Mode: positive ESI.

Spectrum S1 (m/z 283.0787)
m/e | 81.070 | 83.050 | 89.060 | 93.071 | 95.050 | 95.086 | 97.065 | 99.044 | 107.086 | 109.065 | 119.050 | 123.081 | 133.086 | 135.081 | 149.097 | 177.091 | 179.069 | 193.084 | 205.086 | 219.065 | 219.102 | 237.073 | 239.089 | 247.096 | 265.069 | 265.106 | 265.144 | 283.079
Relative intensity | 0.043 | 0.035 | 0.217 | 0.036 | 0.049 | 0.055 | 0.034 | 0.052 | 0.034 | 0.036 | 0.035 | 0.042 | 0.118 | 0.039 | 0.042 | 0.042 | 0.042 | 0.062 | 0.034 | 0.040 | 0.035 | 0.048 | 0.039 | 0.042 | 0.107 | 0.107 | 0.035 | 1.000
C11H16NaO7+; most likely C11H16O7 as [M+Na]+. No structure assigned. (p = 0.77). RT = 72 s

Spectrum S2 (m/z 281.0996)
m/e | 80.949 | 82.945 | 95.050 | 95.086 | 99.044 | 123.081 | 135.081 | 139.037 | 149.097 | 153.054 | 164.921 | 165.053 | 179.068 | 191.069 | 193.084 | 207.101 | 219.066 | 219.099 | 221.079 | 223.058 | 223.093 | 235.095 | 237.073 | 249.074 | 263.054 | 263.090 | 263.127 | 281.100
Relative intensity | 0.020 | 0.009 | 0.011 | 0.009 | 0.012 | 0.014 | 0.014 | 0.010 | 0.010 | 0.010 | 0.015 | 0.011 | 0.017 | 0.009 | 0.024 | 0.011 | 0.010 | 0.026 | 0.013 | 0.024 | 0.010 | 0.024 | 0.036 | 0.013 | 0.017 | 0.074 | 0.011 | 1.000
C12H18NaO6+; most likely C12H18O6 as [M+Na]+. No structure assigned. (p = 0.74). RT = 47 s

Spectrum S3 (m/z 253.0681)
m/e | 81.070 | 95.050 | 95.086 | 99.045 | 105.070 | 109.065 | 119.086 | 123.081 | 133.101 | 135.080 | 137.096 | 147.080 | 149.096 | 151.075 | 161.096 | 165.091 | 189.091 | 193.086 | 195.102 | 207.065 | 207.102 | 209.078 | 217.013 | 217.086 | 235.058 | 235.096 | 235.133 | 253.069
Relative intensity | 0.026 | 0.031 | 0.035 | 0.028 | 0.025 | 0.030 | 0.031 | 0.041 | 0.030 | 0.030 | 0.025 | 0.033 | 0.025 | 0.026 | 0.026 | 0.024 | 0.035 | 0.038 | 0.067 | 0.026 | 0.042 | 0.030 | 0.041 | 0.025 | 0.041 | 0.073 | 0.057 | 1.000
Ion formula C10H14NaO6+; adduct and structure open. This ion alone may not settle the call. RT = 100 s

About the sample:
Species named by the depositors: Lingulodinium
Instrument: Q Exactive
Method: positive mode
Setting: coastal pier, red tide bloom
Material: sea spray aerosol (PPL extracted)
Title: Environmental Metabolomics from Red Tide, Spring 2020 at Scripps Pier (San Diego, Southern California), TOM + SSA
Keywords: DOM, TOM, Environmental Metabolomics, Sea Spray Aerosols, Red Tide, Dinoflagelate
